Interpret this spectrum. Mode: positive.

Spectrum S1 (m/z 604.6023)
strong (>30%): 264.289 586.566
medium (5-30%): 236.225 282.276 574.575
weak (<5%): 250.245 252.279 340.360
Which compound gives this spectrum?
Reads as inorganic or metal-containing ion. Confidence 0.80. tR 24.5 min.

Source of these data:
Instrument: LTQ Velos ETD
Study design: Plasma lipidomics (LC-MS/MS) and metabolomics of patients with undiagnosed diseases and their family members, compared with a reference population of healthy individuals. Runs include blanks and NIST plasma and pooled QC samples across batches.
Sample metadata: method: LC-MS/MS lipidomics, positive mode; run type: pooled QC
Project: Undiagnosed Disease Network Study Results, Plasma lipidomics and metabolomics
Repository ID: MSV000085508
